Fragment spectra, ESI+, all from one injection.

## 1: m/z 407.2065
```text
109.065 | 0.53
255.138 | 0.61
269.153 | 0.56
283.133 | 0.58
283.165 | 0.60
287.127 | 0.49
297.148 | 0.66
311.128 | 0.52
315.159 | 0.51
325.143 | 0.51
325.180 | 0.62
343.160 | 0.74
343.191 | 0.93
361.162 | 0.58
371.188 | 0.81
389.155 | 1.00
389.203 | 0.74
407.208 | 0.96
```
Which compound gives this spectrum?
Ion C22H31O7+, likely [M+H]+ of C22H30O7; structure open. This scan alone may not settle the call. Estimated probability 0.79. Observed at 6.8 min.
Annotated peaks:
  109.065 = C7H9O+
  255.138 = C17H19O2+
  269.153 = C18H21O2+
  287.127 = C17H19O4+
  297.148 = C19H21O3+
  311.128 = C19H19O4+ loss of C3H12O3
  315.159 = C19H23O4+ loss of C3H8O3
  325.143 = C20H21O4+ loss of C2H10O3
  325.180 = C21H25O3+ loss of CH6O4
  343.191 = C21H27O4+ loss of CH2O2 + H2O
  407.208 = C22H31O7+ (precursor)

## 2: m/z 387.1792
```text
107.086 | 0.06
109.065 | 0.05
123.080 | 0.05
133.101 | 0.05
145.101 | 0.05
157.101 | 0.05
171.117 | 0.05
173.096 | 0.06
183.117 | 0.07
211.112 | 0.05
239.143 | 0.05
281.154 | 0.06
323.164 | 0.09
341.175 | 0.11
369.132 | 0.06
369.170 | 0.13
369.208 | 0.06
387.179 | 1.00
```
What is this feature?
Ion formula probably C22H27O6+. Estimated probability 0.62. Observed at 6.8 min.
Annotated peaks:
  107.086 = C8H11+
  109.065 = C7H9O+
  123.080 = C8H11O+
  133.101 = C10H13+
  145.101 = C11H13+
  157.101 = C12H13+
  171.117 = C13H15+
  173.096 = C12H13O+
  183.117 = C14H15+
  211.112 = C15H15O+
  239.143 = C17H19O+
  281.154 = C19H21O2+
  323.164 = C21H23O3+ loss of CH2O2 + H2O
  341.175 = C21H25O4+ loss of CH2O2
  369.170 = C22H25O5+ loss of H2O
  387.179 = C22H27O6+ (precursor)

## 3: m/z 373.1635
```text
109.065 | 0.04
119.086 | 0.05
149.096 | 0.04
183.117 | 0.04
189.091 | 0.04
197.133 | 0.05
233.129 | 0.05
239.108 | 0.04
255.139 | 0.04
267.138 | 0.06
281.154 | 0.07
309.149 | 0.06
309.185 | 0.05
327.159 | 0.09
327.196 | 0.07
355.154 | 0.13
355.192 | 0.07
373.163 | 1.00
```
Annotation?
Ion formula probably C19H26NaO6+. This ion alone may not settle the call. Estimated probability 0.64. Observed at 6.8 min.
Annotated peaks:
  109.065 = C7H9O+
  119.086 = C9H11+
  149.096 = C10H13O+
  183.117 = C14H15+
  189.091 = C12H13O2+
  197.133 = C15H17+
  239.108 = C16H15O2+
  255.139 = C17H19O2+
  267.138 = C18H19O2+
  281.154 = C19H21O2+ loss of H5NaO4
  373.163 = C19H26NaO6+ (precursor)

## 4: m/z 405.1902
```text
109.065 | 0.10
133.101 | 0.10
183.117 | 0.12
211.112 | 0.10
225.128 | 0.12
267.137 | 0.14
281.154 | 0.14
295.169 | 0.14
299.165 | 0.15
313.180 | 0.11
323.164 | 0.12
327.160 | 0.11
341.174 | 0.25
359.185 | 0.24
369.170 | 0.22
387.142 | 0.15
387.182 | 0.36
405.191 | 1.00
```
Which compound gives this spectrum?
Ion C22H29O7+, likely [M+H]+ of C22H28O7; structure open. Estimated probability 0.82. Observed at 6.8 min.
Annotated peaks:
  109.065 = C7H9O+
  133.101 = C10H13+
  183.117 = C14H15+
  211.112 = C15H15O+
  225.128 = C16H17O+
  267.137 = C18H19O2+
  281.154 = C19H21O2+
  295.169 = C20H23O2+
  299.165 = C19H23O3+
  313.180 = C20H25O3+ loss of C2H4O4
  323.164 = C21H23O3+ loss of CH6O4
  327.160 = C20H23O4+ loss of C2H6O3
  341.174 = C21H25O4+ loss of CH2O2 + H2O
  359.185 = C21H27O5+ loss of CH2O2
  369.170 = C22H25O5+ loss of 2 H2O
  405.191 = C22H29O7+ (precursor)

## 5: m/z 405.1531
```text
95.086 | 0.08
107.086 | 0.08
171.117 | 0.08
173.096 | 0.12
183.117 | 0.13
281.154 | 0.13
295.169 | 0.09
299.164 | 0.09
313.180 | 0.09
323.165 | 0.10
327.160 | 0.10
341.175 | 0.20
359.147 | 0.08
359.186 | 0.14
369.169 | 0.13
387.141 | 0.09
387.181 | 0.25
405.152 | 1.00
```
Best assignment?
Losses from the precursor: CH2O2 to 359.147. Low-mass fragments fit 171.117 C13H15+, 107.086 C8H11+, 95.086 C7H11+. Observed at 6.8 min.

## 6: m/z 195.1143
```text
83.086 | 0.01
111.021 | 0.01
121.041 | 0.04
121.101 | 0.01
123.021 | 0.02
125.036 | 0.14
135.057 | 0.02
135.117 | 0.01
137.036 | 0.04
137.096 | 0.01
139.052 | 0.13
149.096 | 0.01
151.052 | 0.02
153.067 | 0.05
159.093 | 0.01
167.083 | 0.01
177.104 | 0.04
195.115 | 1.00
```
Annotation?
[M+H]+ of C8H19O3P; a weak lead is Octylphosphonic acid, CCCCCCCCP(=O)(O)O or something close to it. Likely class: Organic phosphonic acids and derivatives. Estimated probability 0.63. Observed at 6.8 min.
Annotated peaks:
  83.086 = C6H11+
  111.021 = C2H8O3P+ loss of C6H12
  123.021 = C3H8O3P+ loss of C5H12
  125.036 = C3H10O3P+ loss of C5H10
  137.036 = C4H10O3P+ loss of C4H10
  139.052 = C4H12O3P+ loss of C4H8
  151.052 = C5H12O3P+ loss of C3H8
  153.067 = C5H14O3P+ loss of C3H6
  167.083 = C6H16O3P+ loss of C2H4
  195.115 = C8H20O3P+ (precursor)
Possible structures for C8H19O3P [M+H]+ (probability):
  Octylphosphonic acid, CCCCCCCCP(=O)(O)O (0.36)
  something else (0.64)

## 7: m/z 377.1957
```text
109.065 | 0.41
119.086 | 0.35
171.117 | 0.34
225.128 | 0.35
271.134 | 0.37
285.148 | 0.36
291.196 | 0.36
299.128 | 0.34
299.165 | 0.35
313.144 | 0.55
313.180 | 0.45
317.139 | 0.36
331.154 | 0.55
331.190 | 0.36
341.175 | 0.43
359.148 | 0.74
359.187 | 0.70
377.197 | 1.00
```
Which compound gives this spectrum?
Ion C21H29O6+, likely [M+H]+ of C21H28O6; structure open. Estimated probability 0.90. Observed at 6.9 min.
Annotated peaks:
  109.065 = C7H9O+
  119.086 = C9H11+
  171.117 = C13H15+
  225.128 = C16H17O+
  271.134 = C17H19O3+
  285.148 = C18H21O3+ loss of C3H8O3
  291.196 = C18H27O3+ loss of C3H2O3
  299.128 = C18H19O4+ loss of C3H10O2
  299.165 = C19H23O3+ loss of C2H6O3
  313.144 = C19H21O4+ loss of C2H8O2
  313.180 = C20H25O3+ loss of CH2O2 + H2O
  317.139 = C18H21O5+ loss of C3H8O
  331.154 = C19H23O5+ loss of C2H6O
  331.190 = C20H27O4+ loss of CH2O2
  341.175 = C21H25O4+ loss of 2 H2O
  359.187 = C21H27O5+ loss of H2O
  377.197 = C21H29O6+ (precursor)

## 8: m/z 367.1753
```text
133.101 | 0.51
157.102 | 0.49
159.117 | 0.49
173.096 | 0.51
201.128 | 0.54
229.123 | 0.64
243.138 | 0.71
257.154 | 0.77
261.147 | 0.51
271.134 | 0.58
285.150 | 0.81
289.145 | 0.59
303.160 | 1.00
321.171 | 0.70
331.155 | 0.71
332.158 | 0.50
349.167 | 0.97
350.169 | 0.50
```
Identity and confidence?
Ion C19H27O7+, likely [M+H]+ of C19H26O7; structure open. Estimated probability 0.95. Observed at 6.9 min.
Annotated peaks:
  133.101 = C10H13+
  157.102 = C12H13+
  159.117 = C12H15+
  173.096 = C12H13O+
  201.128 = C14H17O+
  229.123 = C15H17O2+
  243.138 = C16H19O2+
  257.154 = C17H21O2+

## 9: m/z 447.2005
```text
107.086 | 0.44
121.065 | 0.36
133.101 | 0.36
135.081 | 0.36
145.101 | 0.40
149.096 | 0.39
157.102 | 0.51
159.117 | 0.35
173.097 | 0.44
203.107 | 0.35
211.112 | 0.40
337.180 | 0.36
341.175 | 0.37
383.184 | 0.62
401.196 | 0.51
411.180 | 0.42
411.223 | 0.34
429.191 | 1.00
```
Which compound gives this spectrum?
Ion C24H31O8+, likely [M+H]+ of C24H30O8; structure open. Estimated probability 0.83. Observed at 6.9 min.
Annotated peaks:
  107.086 = C8H11+
  121.065 = C8H9O+
  133.101 = C10H13+
  135.081 = C9H11O+
  145.101 = C11H13+
  149.096 = C10H13O+
  157.102 = C12H13+
  159.117 = C12H15+
  173.097 = C12H13O+
  203.107 = C13H15O2+
  211.112 = C15H15O+
  337.180 = C22H25O3+
  341.175 = C21H25O4+
  383.184 = C23H27O5+ loss of CH2O2 + H2O
  401.196 = C23H29O6+ loss of CH2O2
  411.180 = C24H27O6+ loss of 2 H2O
  429.191 = C24H29O7+ loss of H2O

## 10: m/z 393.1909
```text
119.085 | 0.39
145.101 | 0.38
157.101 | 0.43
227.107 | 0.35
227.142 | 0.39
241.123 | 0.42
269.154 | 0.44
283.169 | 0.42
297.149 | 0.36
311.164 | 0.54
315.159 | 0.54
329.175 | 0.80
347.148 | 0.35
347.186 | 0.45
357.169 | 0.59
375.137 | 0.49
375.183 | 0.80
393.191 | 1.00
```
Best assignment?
Ion C21H29O7+, likely [M+H]+ of C21H28O7; structure open. Likely class: Prenol lipids. Estimated probability 0.87. Observed at 6.9 min.
Annotated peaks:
  119.085 = C9H11+
  145.101 = C11H13+
  157.101 = C12H13+
  227.107 = C15H15O2+
  227.142 = C16H19O+
  241.123 = C16H17O2+
  269.154 = C18H21O2+
  283.169 = C19H23O2+
  297.149 = C19H21O3+ loss of C2H8O4
  311.164 = C20H23O3+ loss of CH6O4
  315.159 = C19H23O4+ loss of C2H6O3
  329.175 = C20H25O4+ loss of CH2O2 + H2O
  347.186 = C20H27O5+ loss of CH2O2
  357.169 = C21H25O5+ loss of 2 H2O
  393.191 = C21H29O7+ (precursor)

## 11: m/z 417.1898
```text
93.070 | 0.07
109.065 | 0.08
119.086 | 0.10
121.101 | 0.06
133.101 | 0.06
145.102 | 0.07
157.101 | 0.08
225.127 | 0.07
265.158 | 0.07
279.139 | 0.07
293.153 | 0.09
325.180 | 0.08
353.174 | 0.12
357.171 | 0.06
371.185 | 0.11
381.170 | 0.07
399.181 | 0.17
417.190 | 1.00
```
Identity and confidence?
Ion formula probably C23H29O7+. Estimated probability 0.57. Observed at 7.0 min.
Annotated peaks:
  93.070 = C7H9+
  109.065 = C7H9O+
  119.086 = C9H11+
  121.101 = C9H13+
  133.101 = C10H13+
  145.102 = C11H13+
  157.101 = C12H13+
  225.127 = C16H17O+
  265.158 = C19H21O+
  293.153 = C20H21O2+
  325.180 = C21H25O3+ loss of C2H4O4
  353.174 = C22H25O4+ loss of CH2O2 + H2O
  371.185 = C22H27O5+ loss of CH2O2
  381.170 = C23H25O5+ loss of 2 H2O
  399.181 = C23H27O6+ loss of H2O
  417.190 = C23H29O7+ (precursor)

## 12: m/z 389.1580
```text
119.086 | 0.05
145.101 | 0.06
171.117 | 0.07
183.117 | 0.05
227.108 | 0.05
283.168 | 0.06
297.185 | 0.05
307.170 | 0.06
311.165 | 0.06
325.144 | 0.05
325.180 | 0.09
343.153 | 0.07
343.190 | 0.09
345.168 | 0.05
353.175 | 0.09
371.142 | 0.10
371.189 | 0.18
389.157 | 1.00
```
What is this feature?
Ion formula probably C19H26NaO7+. Estimated probability 0.74. Observed at 7.0 min.
Annotated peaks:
  119.086 = C9H11+
  145.101 = C11H13+
  171.117 = C13H15+
  183.117 = C14H15+
  227.108 = C15H15O2+
  345.168 = C18H26NaO5+ loss of CO2
  389.157 = C19H26NaO7+ (precursor)

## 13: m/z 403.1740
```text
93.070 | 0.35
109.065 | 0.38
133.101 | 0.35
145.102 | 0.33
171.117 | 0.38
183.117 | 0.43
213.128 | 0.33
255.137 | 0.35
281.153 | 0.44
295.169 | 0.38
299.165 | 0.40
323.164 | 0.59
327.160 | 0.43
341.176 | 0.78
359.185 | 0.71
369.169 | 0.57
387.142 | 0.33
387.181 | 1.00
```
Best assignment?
Likely metal adduct ion. Estimated probability 0.54. Observed at 7.0 min.

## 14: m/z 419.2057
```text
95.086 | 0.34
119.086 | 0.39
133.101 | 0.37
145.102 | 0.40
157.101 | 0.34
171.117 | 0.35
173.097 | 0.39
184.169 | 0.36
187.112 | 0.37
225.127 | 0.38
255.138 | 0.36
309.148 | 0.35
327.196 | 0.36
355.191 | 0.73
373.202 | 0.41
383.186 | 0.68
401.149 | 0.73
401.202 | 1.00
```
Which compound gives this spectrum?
Composition C23H31O7+; not identified further. Estimated probability 0.99. Observed at 7.0 min.
Annotated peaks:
  95.086 = C7H11+
  119.086 = C9H11+
  133.101 = C10H13+
  145.102 = C11H13+
  157.101 = C12H13+
  171.117 = C13H15+
  173.097 = C12H13O+
  187.112 = C13H15O+
  225.127 = C16H17O+
  255.138 = C17H19O2+
  309.148 = C20H21O3+
  327.196 = C21H27O3+ loss of C2H4O4
  355.191 = C22H27O4+ loss of CH2O2 + H2O
  373.202 = C22H29O5+ loss of CH2O2
  383.186 = C23H27O5+ loss of 2 H2O

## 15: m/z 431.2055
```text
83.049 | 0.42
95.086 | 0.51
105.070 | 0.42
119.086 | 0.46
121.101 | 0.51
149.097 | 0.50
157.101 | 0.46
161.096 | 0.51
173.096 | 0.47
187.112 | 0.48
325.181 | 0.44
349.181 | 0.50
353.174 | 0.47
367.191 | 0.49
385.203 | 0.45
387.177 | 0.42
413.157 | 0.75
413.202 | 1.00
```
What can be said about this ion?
Ion C24H31O7+, likely [M+H]+ of C24H30O7; structure open. This scan alone may not settle the call. Estimated probability 0.75. Observed at 7.0 min.
Annotated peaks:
  83.049 = C5H7O+
  95.086 = C7H11+
  105.070 = C8H9+
  119.086 = C9H11+
  121.101 = C9H13+
  149.097 = C10H13O+
  157.101 = C12H13+
  161.096 = C11H13O+
  173.096 = C12H13O+
  187.112 = C13H15O+
  325.181 = C21H25O3+
  349.181 = C23H25O3+ loss of CH6O4
  353.174 = C22H25O4+ loss of C2H6O3
  367.191 = C23H27O4+ loss of CH2O2 + H2O
Possible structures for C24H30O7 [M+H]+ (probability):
  Terretonin C, C=C1CC2(O)C3(C)CCC(=O)C(C)(C)C3=C(O)C(=O)C2(C)C2C(=O)OC(C)C(=O)C12C (0.16)
  CC1OC2OC(=O)C3(C)CC4=C(CO)C5=C(CCC4(C)C(C1=O)C23)C(C)(C)OC(=O)C5 (0.08)
  C=C1CC2C3(C)C(=C(O)C(=O)C2(C)C2C(=O)OC(C)C(=O)C12C)C(C)(C)C(=O)CC3O (in silico) (0.03)
  CC1OC2OC(=O)C3(C)CC4C(C)C5=CC(=O)OC(C)(C)C5=CC(O)C4(C)C(C1=O)C23 (in silico) (0.03)
  something else (0.70)

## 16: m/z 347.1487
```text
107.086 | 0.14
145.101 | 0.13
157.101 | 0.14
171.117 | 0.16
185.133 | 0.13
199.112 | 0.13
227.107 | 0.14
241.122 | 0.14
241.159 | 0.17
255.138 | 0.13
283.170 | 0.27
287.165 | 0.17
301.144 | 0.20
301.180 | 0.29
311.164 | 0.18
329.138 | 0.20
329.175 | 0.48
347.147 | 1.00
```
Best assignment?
Ion C19H23O6+, likely [M+H]+ of C19H22O6; structure open. Estimated probability 0.93. Observed at 7.1 min.
Annotated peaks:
  107.086 = C8H11+
  145.101 = C11H13+
  157.101 = C12H13+
  171.117 = C13H15+
  185.133 = C14H17+
  199.112 = C14H15O+
  227.107 = C15H15O2+
  241.122 = C16H17O2+
  241.159 = C17H21O+
  255.138 = C17H19O2+ loss of C2H4O4
  301.144 = C18H21O4+ loss of CH2O2
  329.138 = C19H21O5+ loss of H2O
  347.147 = C19H23O6+ (precursor)

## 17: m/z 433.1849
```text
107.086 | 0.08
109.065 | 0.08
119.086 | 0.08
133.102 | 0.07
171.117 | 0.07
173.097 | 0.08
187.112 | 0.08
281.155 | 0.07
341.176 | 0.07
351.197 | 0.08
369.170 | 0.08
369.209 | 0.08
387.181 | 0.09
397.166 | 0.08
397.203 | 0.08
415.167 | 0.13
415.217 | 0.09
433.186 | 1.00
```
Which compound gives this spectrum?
Ion C23H29O8+, likely [M+H]+ of C23H28O8; structure open. Estimated probability 0.73. Observed at 7.1 min.
Annotated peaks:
  107.086 = C8H11+
  109.065 = C7H9O+
  119.086 = C9H11+
  133.102 = C10H13+
  171.117 = C13H15+
  173.097 = C12H13O+
  187.112 = C13H15O+
  281.155 = C19H21O2+
  369.170 = C22H25O5+ loss of CH2O2 + H2O
  387.181 = C22H27O6+ loss of CH2O2
  433.186 = C23H29O8+ (precursor)

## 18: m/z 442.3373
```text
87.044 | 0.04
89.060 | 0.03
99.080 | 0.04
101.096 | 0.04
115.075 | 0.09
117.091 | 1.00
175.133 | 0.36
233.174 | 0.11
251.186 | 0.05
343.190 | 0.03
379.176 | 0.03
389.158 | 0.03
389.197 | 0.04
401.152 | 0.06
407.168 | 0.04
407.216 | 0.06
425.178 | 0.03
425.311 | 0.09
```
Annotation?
[M+NH4]+ of C21H44O8, probably PPG (7), CC(O)COC(C)COC(C)COC(C)COC(C)COC(C)COC(C)CO. Likely class: Organooxygen compounds. Estimated probability 0.72. Observed at 7.1 min.
Annotated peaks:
  99.080 = C6H11O+
  115.075 = C6H11O2+
  117.091 = C6H13O2+
  175.133 = C9H19O3+
  233.174 = C12H25O4+
  251.186 = C12H27O5+
  425.311 = C21H45O8+ loss of NH3
Possible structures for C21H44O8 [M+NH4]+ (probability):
  PPG (7), CC(O)COC(C)COC(C)COC(C)COC(C)COC(C)COC(C)CO (0.72)
  CC(O)COCC(C)OCC(C)OCC(C)OCC(C)OCC(C)OCC(C)O (0.04)
  something else (0.24)

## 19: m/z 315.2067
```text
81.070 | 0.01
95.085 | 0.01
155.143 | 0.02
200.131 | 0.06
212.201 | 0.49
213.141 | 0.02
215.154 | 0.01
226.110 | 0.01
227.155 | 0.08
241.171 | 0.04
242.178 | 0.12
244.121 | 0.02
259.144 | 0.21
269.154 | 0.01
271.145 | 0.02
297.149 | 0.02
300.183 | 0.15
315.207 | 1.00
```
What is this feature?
Composition C19H27N2O2+; not identified further. This scan alone may not settle the call. Estimated probability 0.96. Observed at 7.2 min.
Annotated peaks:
  200.131 = C13H16N2+•
  227.155 = C15H19N2+ loss of C4H8O2
  242.178 = C16H22N2+•
  259.144 = C15H19N2O2+ loss of C4H8
  271.145 = C16H19N2O2+ loss of C3H8
  300.183 = C18H24N2O2+•
  315.207 = C19H27N2O2+ (precursor)

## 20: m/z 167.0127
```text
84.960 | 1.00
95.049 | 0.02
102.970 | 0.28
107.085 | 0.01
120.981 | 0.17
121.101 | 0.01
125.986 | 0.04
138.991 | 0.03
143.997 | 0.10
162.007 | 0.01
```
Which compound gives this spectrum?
Likely inorganic or metal-containing ion. Estimated probability 0.80. Observed at 7.3 min.

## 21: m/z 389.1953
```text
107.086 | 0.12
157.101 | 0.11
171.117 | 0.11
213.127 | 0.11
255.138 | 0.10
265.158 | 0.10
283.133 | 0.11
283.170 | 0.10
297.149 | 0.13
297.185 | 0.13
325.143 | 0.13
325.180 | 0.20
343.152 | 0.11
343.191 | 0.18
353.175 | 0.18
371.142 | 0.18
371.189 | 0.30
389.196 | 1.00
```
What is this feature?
Ion formula probably C22H29O6+. Estimated probability 0.83. Observed at 7.3 min.
Annotated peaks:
  107.086 = C8H11+
  157.101 = C12H13+
  171.117 = C13H15+
  213.127 = C15H17O+
  255.138 = C17H19O2+
  265.158 = C19H21O+
  283.133 = C18H19O3+
  283.170 = C19H23O2+
  297.149 = C19H21O3+ loss of C3H8O3
  297.185 = C20H25O2+ loss of C2H4O4
  325.143 = C20H21O4+ loss of C2H8O2
  325.180 = C21H25O3+ loss of CH2O2 + H2O
  343.191 = C21H27O4+ loss of CH2O2
  353.175 = C22H25O4+ loss of 2 H2O
  389.196 = C22H29O6+ (precursor)

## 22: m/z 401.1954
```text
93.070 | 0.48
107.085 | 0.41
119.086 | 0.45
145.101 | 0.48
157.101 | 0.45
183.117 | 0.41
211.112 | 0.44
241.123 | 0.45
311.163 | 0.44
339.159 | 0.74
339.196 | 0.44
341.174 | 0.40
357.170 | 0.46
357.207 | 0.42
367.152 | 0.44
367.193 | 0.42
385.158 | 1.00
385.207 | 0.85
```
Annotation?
Ion C23H29O6+, likely [M+H]+ of C23H28O6; structure open. This scan alone may not settle the call. Estimated probability 0.73. Observed at 7.3 min.
Annotated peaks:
  93.070 = C7H9+
  107.085 = C8H11+
  119.086 = C9H11+
  145.101 = C11H13+
  157.101 = C12H13+
  183.117 = C14H15+
  211.112 = C15H15O+
  241.123 = C16H17O2+
  339.159 = C21H23O4+ loss of C2H6O2
  339.196 = C22H27O3+ loss of CH2O3
  341.174 = C21H25O4+ loss of C2H4O2
  357.170 = C21H25O5+ loss of C2H4O
  357.207 = C22H29O4+ loss of CO2
Possible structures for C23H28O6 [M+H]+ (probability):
  CC12CCC(=O)C=C1CC(C(=O)O)C1C3CCC4(CCC(=O)O4)C3(C)CC3OC312 (0.26)
  CC12CC3OC34C(C3CC5(CC(=O)CCC54C)OC3=O)C1CCC21CCC(=O)O1 (0.05)
  CC12CCC(=O)C=C1CC(C(=O)O)C1C2C(=O)CC2(C)C1CCC21CCC(=O)O1 (0.04)
  CC12CCC(=O)C=C1C(O)C1C(=O)OC23CCC2(C)C(CCC24CCC(=O)O4)C13 (0.03)
  something else (0.62)

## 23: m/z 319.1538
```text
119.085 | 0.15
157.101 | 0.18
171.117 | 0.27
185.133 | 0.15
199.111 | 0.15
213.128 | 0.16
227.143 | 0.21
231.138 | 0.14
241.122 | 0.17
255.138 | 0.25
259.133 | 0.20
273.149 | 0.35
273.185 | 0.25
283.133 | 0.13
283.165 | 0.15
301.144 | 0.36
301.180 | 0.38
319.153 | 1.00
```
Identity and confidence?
Composition C18H23O5+; not identified further. Estimated probability 1.00. Observed at 7.4 min.
Annotated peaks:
  119.085 = C9H11+
  157.101 = C12H13+
  171.117 = C13H15+
  185.133 = C14H17+
  199.111 = C14H15O+
  213.128 = C15H17O+
  227.143 = C16H19O+ loss of C2H4O4
  231.138 = C15H19O2+ loss of C3H4O3
  241.122 = C16H17O2+ loss of C2H6O3
  255.138 = C17H19O2+ loss of CH2O2 + H2O
  259.133 = C16H19O3+ loss of C2H4O2
  273.149 = C17H21O3+ loss of CH2O2
  283.133 = C18H19O3+ loss of 2 H2O
  301.144 = C18H21O4+ loss of H2O
  319.153 = C18H23O5+ (precursor)

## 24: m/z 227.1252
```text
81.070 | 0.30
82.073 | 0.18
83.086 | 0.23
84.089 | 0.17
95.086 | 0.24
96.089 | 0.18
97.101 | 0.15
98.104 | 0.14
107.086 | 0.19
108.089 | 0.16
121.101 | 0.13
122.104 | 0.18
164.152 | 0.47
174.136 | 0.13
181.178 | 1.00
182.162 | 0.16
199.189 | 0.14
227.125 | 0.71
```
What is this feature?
Ion C10H20NaO4+, likely [M+Na]+ of C10H20O4; structure open. Observed at 7.4 min.

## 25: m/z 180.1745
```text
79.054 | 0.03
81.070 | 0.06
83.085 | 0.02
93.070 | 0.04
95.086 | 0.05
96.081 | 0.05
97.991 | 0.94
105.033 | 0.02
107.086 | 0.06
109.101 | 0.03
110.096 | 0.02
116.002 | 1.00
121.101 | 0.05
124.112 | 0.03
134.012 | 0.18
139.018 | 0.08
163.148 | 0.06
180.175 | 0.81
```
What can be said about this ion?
Composition C12H22N+; not identified further. This scan alone may not settle the call. Much of the strong signal is not assigned to this ion. Observed at 7.4 min.

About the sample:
Source given for the study: environmental samples
MS platform: Q Exactive
Sample: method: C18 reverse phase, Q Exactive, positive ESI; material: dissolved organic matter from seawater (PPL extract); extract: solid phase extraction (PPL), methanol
Data set: Lab ETNP 2017 and 2018
